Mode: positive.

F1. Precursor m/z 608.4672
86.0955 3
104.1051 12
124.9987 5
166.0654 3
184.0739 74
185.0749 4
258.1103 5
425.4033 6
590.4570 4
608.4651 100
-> The ion is C32H67NO7P+. A better scan would help confirm this. Observed at 11.5 min.

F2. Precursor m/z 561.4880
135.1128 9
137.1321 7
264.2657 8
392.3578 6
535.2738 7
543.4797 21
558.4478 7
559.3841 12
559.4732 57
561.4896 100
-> Low-mass fragments fit 137.1321 C10H17+. Observed at 11.8 min.

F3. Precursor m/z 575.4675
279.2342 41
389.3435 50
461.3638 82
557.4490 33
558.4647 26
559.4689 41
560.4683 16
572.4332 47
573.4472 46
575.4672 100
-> Tentative composition C36H63O5+. A better scan would help confirm this. Observed at 11.3 min.

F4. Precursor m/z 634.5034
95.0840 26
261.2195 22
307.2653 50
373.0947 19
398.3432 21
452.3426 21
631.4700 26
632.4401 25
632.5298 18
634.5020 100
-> Tentative composition C38H68NO6+. A better scan would help confirm this. Observed at 11.4 min.

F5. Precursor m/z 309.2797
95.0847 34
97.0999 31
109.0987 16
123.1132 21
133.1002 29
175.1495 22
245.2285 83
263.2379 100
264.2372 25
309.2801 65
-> Losses from the precursor: C2H6O to 263.2379. Low-mass fragments fit 95.0847 C7H11+. Observed at 11.8 min.

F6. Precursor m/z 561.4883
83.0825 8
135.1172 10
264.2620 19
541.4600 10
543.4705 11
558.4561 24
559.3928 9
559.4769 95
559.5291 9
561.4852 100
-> Tentative composition C36H65O4+. Observed at 11.8 min.

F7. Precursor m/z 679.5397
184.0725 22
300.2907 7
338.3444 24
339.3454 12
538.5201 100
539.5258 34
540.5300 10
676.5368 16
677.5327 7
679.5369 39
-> The ion is C36H76N2O7P+. Class: Organic phosphoric acids and derivatives. A better scan would help confirm this. Observed at 11.6 min.
Assigned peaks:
  m/z 679.5369 precursor
  m/z 538.5201 C34H68NO3+
  m/z 184.0725 C5H15NO4P+

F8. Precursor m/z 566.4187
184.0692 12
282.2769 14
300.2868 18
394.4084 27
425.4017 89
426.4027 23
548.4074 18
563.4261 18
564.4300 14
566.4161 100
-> The ion is C29H61NO7P+. Observed at 11.3 min.

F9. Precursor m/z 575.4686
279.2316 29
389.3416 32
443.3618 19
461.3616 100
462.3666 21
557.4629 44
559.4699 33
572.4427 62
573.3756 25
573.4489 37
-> No confident match or formula. Observed at 11.4 min.

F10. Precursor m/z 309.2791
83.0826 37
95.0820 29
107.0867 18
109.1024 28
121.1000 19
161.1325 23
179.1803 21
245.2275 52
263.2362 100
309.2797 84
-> Losses from the precursor: C2H6O to 263.2362. Low-mass fragments fit 121.1000 C9H13+. Observed at 11.7 min.

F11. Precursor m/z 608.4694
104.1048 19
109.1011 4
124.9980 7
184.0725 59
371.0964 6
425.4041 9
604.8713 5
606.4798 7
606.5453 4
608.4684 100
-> Low-mass fragments fit 109.1011 C8H13+. Observed at 11.5 min.

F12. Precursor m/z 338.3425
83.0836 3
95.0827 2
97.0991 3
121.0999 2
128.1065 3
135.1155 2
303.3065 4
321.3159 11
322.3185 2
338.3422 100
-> The ion is C22H44NO+. Observed at 11.6 min.

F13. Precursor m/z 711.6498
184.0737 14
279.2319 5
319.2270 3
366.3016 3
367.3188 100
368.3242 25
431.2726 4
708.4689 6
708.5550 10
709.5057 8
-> Tentative composition C42H88NaO6+. A better scan would help confirm this. Observed at 11.3 min.
Assigned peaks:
  m/z 279.2319 C18H31O2+

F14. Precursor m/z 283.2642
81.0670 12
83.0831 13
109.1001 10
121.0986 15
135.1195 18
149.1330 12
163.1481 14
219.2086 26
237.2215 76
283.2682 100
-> Losses from the precursor: C2H6O to 237.2215. Observed at 11.5 min.

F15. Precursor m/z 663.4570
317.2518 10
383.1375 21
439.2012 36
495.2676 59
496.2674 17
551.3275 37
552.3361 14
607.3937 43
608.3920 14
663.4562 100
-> Losses from the precursor: C4H8 to 607.3937. Observed at 11.8 min.

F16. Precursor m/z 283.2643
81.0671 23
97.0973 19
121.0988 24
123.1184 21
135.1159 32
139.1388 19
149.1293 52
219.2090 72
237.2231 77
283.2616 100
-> Tentative composition C18H35O2+. May be an in-source fragment. Observed at 11.6 min.

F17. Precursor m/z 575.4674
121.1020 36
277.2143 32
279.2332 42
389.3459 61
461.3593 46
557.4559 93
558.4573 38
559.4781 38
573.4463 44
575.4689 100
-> Losses from the precursor: H2O to 557.4559. Observed at 11.6 min.

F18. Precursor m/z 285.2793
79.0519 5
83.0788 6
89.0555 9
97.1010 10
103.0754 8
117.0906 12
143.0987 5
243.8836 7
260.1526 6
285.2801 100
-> Low-mass fragments fit 117.0906 C6H13O2+, 103.0754 C5H11O2+, 97.1010 C7H13+. Observed at 11.3 min.

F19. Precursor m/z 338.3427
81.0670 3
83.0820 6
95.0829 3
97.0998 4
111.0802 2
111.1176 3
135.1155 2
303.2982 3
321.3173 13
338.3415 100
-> The ion is C22H44NO+. Observed at 11.5 min.

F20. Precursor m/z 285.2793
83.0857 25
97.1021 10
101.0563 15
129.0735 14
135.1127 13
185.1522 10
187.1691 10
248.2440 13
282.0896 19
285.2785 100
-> Ion C18H37O2+, likely [M+H]+ of C18H36O2; structure open. Observed at 11.3 min.

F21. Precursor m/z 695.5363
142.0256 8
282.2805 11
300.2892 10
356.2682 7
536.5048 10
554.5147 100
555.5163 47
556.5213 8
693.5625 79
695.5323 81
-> Reads as inorganic or metal-containing ion. Observed at 11.3 min.

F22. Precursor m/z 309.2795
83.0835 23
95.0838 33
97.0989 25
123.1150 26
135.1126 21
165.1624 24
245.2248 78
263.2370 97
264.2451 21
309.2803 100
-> Losses from the precursor: C2H6O to 263.2370. Observed at 11.7 min.

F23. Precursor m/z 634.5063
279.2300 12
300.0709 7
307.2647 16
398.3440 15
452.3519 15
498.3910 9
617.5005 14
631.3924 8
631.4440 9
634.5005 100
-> Tentative composition C38H68NO6+. A better scan would help confirm this. Observed at 11.5 min.

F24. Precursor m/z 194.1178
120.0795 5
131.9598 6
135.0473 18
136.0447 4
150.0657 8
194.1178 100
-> Tentative composition C11H16NO2+. Observed at 11.5 min.

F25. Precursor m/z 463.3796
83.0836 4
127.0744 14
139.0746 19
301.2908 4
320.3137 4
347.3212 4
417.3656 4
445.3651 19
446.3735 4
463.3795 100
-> Tentative composition C29H51O4+. Observed at 11.9 min.

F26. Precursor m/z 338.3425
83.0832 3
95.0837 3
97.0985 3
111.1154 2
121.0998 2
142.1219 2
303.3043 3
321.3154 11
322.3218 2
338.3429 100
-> Losses from the precursor: NH3 to 321.3154, H2O + NH3 to 303.3043. Tentative formulas, best first: C22H44NO+ (44% of fragment height). Top candidate: [M+H]+ of C22H43NO. If C22H44NO+: fragments: 321.3154 C22H41O+, 303.3043 C22H39+, 142.1219 C8H16NO+, 121.0998 C9H13+. Observed at 11.5 min.

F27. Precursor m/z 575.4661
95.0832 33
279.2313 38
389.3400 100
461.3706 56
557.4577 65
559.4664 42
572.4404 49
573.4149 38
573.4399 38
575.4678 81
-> Tentative composition C36H63O5+. Observed at 11.6 min.

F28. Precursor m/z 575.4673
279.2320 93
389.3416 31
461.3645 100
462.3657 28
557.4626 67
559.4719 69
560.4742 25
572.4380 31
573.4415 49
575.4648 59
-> Tentative composition C36H63O5+. Observed at 11.3 min.

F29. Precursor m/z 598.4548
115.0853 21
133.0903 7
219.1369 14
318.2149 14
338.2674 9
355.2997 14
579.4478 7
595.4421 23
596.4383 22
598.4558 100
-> No confident match or formula. Observed at 11.4 min.

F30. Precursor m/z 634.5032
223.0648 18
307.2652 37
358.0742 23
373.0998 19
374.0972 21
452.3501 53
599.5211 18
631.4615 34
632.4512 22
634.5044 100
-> Tentative composition C38H68NO6+. Observed at 11.4 min.

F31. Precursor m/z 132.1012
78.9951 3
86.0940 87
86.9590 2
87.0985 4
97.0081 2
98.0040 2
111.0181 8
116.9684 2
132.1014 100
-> Tentative composition C6H14NO2+. A better scan would help confirm this. Observed at 11.4 min.

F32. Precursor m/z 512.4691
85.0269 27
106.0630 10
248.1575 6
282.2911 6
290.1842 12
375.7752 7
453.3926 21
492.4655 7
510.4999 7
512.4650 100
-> Tentative composition C31H62NO4+. A better scan would help confirm this. Observed at 11.7 min.

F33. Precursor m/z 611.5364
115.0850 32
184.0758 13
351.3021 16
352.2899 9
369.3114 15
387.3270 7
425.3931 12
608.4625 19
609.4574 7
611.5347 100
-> Unassigned. Observed at 11.9 min.

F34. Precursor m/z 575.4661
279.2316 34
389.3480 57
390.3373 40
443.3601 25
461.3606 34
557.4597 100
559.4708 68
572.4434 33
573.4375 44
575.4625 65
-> Tentative composition C36H63O5+. Observed at 11.6 min.

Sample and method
Organism or sample type: Mus musculus
Instrument: maXis
Preparation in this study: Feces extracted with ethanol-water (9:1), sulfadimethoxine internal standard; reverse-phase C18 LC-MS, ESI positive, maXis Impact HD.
Run details: extract: ethanol-water (9:1); strain: C57Bl/6; treatment: high-fat diet; time: 11 months; method: reverse phase C18, ESI positive, maXis Impact HD; genotype: Iga knockout; antibiotics: none; material: feces; health: NASH, HCC, no IgA
Dataset: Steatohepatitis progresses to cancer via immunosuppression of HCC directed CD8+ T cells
